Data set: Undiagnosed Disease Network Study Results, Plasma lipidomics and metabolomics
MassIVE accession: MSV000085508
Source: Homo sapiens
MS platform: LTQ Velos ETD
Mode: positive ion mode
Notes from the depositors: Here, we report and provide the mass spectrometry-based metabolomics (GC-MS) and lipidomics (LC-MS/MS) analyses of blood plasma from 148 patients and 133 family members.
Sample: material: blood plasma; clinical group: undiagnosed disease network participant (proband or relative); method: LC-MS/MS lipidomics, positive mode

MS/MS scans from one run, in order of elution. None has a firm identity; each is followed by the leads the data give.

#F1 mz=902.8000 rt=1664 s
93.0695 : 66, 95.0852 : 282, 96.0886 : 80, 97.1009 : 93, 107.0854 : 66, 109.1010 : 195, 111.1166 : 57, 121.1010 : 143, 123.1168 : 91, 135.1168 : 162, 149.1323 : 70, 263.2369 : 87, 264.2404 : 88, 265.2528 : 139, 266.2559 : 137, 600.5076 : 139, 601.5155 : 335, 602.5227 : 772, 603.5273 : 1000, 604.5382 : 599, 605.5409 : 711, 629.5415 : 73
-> Low-mass fragments fit 149.1323 C11H17+, 135.1168 C10H15+, 123.1168 C9H15+, 121.1010 C9H13+, 111.1166 C8H15+, 109.1010 C8H13+, 107.0854 C8H11+, 97.1009 C7H13+, 95.0852 C7H11+, 93.0695 C7H9+. Formula: undetermined. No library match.

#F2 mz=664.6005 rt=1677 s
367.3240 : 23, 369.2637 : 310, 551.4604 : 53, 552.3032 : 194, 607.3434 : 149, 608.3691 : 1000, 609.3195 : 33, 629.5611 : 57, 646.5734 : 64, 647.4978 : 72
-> Ion formula probably C45H78NO2+. Much of the strong signal is not assigned to this ion.

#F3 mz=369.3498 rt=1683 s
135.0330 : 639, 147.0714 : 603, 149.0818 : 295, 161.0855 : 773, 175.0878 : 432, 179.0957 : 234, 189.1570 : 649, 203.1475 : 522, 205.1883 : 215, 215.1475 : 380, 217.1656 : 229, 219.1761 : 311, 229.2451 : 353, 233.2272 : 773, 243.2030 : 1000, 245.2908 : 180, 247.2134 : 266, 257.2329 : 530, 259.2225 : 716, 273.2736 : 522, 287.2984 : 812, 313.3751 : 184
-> The ion is C27H45+. This scan alone may not settle the call. Much of the strong signal is not assigned to this ion.

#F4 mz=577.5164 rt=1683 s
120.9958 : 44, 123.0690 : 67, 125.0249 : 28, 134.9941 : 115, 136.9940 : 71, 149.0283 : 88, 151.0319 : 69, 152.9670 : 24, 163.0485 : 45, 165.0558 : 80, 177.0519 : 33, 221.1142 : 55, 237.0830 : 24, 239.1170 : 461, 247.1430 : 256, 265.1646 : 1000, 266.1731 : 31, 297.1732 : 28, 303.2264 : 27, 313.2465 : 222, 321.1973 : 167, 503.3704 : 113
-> The ion is C37H69O4+. This scan alone may not settle the call. Much of the strong signal is not assigned to this ion.

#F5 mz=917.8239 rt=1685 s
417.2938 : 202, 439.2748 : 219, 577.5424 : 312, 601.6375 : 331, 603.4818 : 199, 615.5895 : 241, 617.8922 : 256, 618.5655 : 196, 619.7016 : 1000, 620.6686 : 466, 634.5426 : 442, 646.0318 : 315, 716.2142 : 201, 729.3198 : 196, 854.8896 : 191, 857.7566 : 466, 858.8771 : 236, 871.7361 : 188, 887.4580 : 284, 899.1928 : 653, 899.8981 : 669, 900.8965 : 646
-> Ion formula probably C57H109N2O6+. This scan alone may not settle the call.

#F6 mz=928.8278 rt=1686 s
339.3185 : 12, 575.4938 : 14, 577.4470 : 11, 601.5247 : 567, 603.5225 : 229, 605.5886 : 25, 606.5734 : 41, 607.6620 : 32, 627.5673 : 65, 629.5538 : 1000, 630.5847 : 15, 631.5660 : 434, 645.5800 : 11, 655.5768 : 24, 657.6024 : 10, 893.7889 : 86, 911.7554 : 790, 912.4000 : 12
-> The ion is C59H110NO6+.

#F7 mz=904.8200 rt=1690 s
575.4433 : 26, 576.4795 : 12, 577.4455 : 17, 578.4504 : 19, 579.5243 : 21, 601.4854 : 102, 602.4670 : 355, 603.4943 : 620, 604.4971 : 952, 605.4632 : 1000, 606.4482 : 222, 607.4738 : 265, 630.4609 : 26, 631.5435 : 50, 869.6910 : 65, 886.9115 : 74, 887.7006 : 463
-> Ion formula probably C57H108NO6+. The selected precursor is its M+2 isotope peak.

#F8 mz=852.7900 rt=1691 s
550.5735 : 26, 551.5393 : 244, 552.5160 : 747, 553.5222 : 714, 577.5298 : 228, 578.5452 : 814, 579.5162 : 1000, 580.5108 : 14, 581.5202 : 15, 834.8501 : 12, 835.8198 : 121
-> The ion is C53H104NO6+. The selected precursor is its M+2 isotope peak.

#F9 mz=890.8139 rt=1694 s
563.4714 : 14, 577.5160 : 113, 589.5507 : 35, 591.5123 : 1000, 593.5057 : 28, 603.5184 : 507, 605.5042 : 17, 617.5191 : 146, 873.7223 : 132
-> The ion is C56H108NO6+. Much of the strong signal is not assigned to this ion.

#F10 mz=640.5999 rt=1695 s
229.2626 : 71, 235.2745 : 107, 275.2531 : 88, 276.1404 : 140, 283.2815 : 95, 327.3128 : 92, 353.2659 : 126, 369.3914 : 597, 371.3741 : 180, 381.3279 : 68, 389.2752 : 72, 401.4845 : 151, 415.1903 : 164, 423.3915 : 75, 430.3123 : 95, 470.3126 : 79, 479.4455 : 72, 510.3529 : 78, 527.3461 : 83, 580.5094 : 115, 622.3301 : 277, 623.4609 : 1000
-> Ion formula probably C43H78NO2+. This scan alone may not settle the call. Much of the strong signal is not assigned to this ion.

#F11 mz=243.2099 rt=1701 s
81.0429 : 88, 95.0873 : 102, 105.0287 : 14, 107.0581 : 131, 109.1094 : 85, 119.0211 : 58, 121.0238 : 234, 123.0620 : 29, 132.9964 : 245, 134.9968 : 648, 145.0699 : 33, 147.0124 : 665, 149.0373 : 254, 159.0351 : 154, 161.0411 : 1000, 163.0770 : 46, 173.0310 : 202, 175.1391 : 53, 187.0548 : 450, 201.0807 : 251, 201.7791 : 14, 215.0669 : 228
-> The ion is C18H27+. This scan alone may not settle the call. Much of the strong signal is not assigned to this ion.

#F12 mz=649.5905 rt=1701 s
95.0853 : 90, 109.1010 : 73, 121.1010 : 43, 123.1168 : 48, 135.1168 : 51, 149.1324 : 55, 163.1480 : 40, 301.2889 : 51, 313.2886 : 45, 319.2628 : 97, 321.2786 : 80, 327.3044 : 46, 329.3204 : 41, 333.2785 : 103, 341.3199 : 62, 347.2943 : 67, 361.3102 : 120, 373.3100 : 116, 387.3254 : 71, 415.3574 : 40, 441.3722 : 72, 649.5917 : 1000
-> Ion formula probably C45H77O2+.
Annotated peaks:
m/z 95.0853 C7H11+
m/z 109.1010 C8H13+
m/z 121.1010 C9H13+
m/z 123.1168 C9H15+
m/z 135.1168 C10H15+
m/z 149.1324 C11H17+
m/z 163.1480 C12H19+
m/z 301.2889 C22H37+
m/z 313.2886 C23H37+
m/z 319.2628 C21H35O2+
m/z 321.2786 C21H37O2+
m/z 327.3044 C24H39+
m/z 329.3204 C24H41+
m/z 333.2785 C22H37O2+
m/z 341.3199 C25H41+
m/z 347.2943 C23H39O2+
m/z 361.3102 C24H41O2+
m/z 373.3100 C25H41O2+
m/z 387.3254 C26H43O2+
m/z 415.3574 C28H47O2+
m/z 441.3722 C30H49O2+
m/z 649.5917 C45H77O2+ precursor

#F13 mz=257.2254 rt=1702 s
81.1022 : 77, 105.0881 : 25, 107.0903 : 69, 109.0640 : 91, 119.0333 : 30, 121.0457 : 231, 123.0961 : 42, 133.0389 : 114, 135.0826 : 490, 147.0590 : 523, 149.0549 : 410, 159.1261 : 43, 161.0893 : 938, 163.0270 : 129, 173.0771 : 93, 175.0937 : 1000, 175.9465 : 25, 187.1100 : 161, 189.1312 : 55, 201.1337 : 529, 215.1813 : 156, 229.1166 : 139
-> The ion is C19H29+. This scan alone may not settle the call. Much of the strong signal is not assigned to this ion.

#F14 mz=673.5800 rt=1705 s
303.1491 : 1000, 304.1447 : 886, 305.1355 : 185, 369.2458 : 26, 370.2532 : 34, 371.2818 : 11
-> Ion formula probably C45H76NaO2+. The selected precursor is its M+2 isotope peak.

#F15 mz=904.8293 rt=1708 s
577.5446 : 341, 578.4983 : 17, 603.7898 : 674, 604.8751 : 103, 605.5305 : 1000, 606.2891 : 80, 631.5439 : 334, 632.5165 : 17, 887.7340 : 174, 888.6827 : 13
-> Ion formula probably C57H110NO6+. Much of the strong signal is not assigned to this ion.
